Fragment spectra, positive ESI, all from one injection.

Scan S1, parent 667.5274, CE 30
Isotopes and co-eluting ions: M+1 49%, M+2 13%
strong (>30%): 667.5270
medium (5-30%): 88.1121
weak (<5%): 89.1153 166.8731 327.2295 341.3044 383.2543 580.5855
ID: Best ion formula, uncertain: C41H72NaO5+. RT = 6.8 min

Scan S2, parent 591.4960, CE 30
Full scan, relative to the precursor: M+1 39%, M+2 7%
strong (>30%): 591.4953 [C35H68NaO5+ precursor]
weak (<5%): 147.8669 147.8805 310.3108 313.2727 [C19H37O3+] 335.2561 [C19H36NaO3+]
ID: Likely formula C35H68O5 ([M+Na]+, ion C35H68NaO5+). Class: Glycerolipids. Estimated probability 0.95. RT = 6.7 min

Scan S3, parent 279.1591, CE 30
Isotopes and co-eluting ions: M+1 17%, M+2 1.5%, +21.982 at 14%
strong (>30%): 149.0233 [C8H5O3+ loss of C8H18O]
ID: [M+H]+ of C16H22O4; a weak lead is Dibutyl phthalate, CCCCOC(=O)c1ccccc1C(=O)OCCCC or something close to it. Class: Benzene and substituted derivatives. Estimated probability 0.62. RT = 6.8 min.
Possible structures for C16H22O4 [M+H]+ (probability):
44% Dibutyl phthalate, CCCCOC(=O)c1ccccc1C(=O)OCCCC
6% Diisobutyl phthalate, CC(C)COC(=O)c1ccccc1C(=O)OCC(C)C
5% Octyl hydrogen phthalate, CCCCCCCCOC(=O)c1ccccc1C(=O)O
45% not listed

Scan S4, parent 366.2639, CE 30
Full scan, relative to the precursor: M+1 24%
strong (>30%): 88.1121 [C5H14N+]
medium (5-30%): 71.0855 [C5H11+]
ID: Best ion formula, uncertain: C21H36NO4+. Estimated probability 0.90. RT = 6.7 min

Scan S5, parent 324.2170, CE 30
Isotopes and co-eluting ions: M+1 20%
strong (>30%): 149.0234 [C8H5O3+ loss of C10H25NO]
medium (5-30%): 205.0861 218.0911
weak (<5%): 127.9008
ID: Likely Dipentyl phthalate, CCCCCOC(=O)c1ccccc1C(=O)OCCCCC or a close isomer (C18H26O4, [M+NH4]+). Class: Benzene and substituted derivatives. Estimated probability 0.82. RT = 6.7 min

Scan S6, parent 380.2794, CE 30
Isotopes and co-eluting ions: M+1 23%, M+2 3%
strong (>30%): 102.1277 [C6H16N+]
medium (5-30%): 85.1012 [C6H13+]
ID: Best ion formula, uncertain: C22H38NO4+. Estimated probability 0.69. RT = 6.7 min

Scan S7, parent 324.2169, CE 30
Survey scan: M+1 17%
strong (>30%): 149.0234 [C8H5O3+ loss of C10H25NO]
medium (5-30%): 205.0862 218.0979
ID: Likely Dipentyl phthalate, CCCCCOC(=O)c1ccccc1C(=O)OCCCCC or a close isomer (C18H26O4, [M+NH4]+). Estimated probability 0.82. RT = 6.7 min

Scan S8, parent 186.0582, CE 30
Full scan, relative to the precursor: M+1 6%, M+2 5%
strong (>30%): 186.0581 [C8H12NO2S+ precursor]
medium (5-30%): 106.0651 [C7H8N+ loss of CH4O2S]
weak (<5%): 93.0573 [C6H7N+•] 168.0475 [C8H10NOS+ loss of H2O]
ID: Best ion formula, uncertain: C8H12NO2S+. The call may need more than this one scan. Estimated probability 0.83. RT = 6.7 min

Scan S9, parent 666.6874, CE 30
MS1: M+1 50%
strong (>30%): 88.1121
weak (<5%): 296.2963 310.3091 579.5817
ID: By mass alone: 88.1121 C5H14N+. Ranked ion formulas (unconfirmed): C42H88N3O2+ 0.47. RT = 6.7 min

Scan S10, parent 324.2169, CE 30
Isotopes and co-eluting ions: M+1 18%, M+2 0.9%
strong (>30%): 149.0233 [C8H5O3+ loss of C10H25NO]
medium (5-30%): 205.0863
weak (<5%): 164.0744 201.2109 304.1982
ID: Likely Dipentyl phthalate, CCCCCOC(=O)c1ccccc1C(=O)OCCCCC or a close isomer (C18H26O4, [M+NH4]+). Class: Benzene and substituted derivatives. Estimated probability 0.83. RT = 6.8 min

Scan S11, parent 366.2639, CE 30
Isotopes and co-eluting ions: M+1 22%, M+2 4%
strong (>30%): 88.1121 [C5H14N+]
medium (5-30%): 71.0856 [C5H11+]
ID: Best ion formula, uncertain: C21H36NO4+. Estimated probability 0.74. RT = 6.8 min

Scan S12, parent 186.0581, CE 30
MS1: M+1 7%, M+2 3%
strong (>30%): 186.0581 [C8H12NO2S+ precursor]
medium (5-30%): 106.0652 [C7H8N+ loss of CH4O2S]
weak (<5%): 93.0575 [C6H7N+•] 168.0474 [C8H10NOS+ loss of H2O]
ID: Best ion formula, uncertain: C8H12NO2S+. The call may need more than this one scan. Estimated probability 0.81. RT = 6.7 min

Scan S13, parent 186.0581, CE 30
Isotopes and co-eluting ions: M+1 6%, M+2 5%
strong (>30%): 186.0580 [C8H12NO2S+ precursor]
medium (5-30%): 106.0651 [C7H8N+ loss of CH4O2S]
weak (<5%): 93.0574 [C6H7N+•] 168.0474 [C8H10NOS+ loss of H2O]
ID: Best ion formula, uncertain: C8H12NO2S+. The call may need more than this one scan. Estimated probability 0.82. RT = 6.8 min

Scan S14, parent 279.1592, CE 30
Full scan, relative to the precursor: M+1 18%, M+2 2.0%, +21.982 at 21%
strong (>30%): 149.0233 [C8H5O3+ loss of C8H18O]
ID: [M+H]+ of C16H22O4; a weak lead is Dibutyl phthalate, CCCCOC(=O)c1ccccc1C(=O)OCCCC or something close to it. Estimated probability 0.60. RT = 6.6 min.
Possible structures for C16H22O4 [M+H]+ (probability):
44% Dibutyl phthalate, CCCCOC(=O)c1ccccc1C(=O)OCCCC
6% Diisobutyl phthalate, CC(C)COC(=O)c1ccccc1C(=O)OCC(C)C
5% Octyl hydrogen phthalate, CCCCCCCCOC(=O)c1ccccc1C(=O)O
45% not listed

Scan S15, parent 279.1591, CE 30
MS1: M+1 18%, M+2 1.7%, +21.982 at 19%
strong (>30%): 149.0233 [C8H5O3+ loss of C8H18O]
ID: Likely formula C16H22O4 ([M+H]+, ion C16H23O4+). Class: Benzene and substituted derivatives. Estimated probability 0.77. RT = 6.8 min.
Possible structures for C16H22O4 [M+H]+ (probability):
44% Dibutyl phthalate, CCCCOC(=O)c1ccccc1C(=O)OCCCC
11% Diisobutyl phthalate, CC(C)COC(=O)c1ccccc1C(=O)OCC(C)C
7% Octyl hydrogen phthalate, CCCCCCCCOC(=O)c1ccccc1C(=O)O
38% not listed

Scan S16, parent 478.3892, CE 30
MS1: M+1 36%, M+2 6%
strong (>30%): 88.1121 [C5H14N+]
ID: Best ion formula, uncertain: C29H52NO4+. Class: Steroids and steroid derivatives. Estimated probability 0.84. RT = 6.7 min

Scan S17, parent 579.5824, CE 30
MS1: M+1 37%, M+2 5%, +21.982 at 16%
strong (>30%): 296.2946 [C19H38NO+] 310.3102 [C20H40NO+] 579.5826 [C37H75N2O2+ precursor]
medium (5-30%): 282.2794 [C18H36NO+] 295.3106 [C19H39N2+] 309.3262 [C20H41N2+] 313.3211 [C19H41N2O+] 327.3367 [C20H43N2O+]
weak (<5%): 324.3258 [C21H42NO+]
ID: Likely N-[2-(heptadecanoylamino)ethyl]octadecanamide, CCCCCCCCCCCCCCCCCC(=O)NCCNC(=O)CCCCCCCCCCCCCCCC or a close isomer (C37H74N2O2, [M+H]+). Class: Fatty Acyls. Estimated probability 0.74. RT = 6.7 min.
Possible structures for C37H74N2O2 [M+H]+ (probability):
74% N-[2-(heptadecanoylamino)ethyl]octadecanamide, CCCCCCCCCCCCCCCCCC(=O)NCCNC(=O)CCCCCCCCCCCCCCCC
26% not listed

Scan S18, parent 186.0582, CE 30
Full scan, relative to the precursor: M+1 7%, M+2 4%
strong (>30%): 186.0581 [C8H12NO2S+ precursor]
medium (5-30%): 106.0652 [C7H8N+ loss of CH4O2S]
weak (<5%): 93.0573 [C6H7N+•] 168.0477 [C8H10NOS+ loss of H2O]
ID: Best ion formula, uncertain: C8H12NO2S+. The call may need more than this one scan. Estimated probability 0.84. RT = 6.7 min

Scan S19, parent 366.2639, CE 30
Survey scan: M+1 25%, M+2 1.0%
strong (>30%): 88.1121 [C5H14N+]
medium (5-30%): 71.0856 [C5H11+]
ID: Best ion formula, uncertain: C21H36NO4+. Estimated probability 0.74. RT = 6.7 min

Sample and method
Organism: Homo sapiens
MS platform: Thermo Q Exactive HF hybrid Orbitrap
Genotype: HADHA mutant
Method: reversed phase C18, positive mode
Material: iPSC-derived cardiomyocytes
Time: 6 days
Treatment: fatty acid supplementation
Mass range: lowmz
Study: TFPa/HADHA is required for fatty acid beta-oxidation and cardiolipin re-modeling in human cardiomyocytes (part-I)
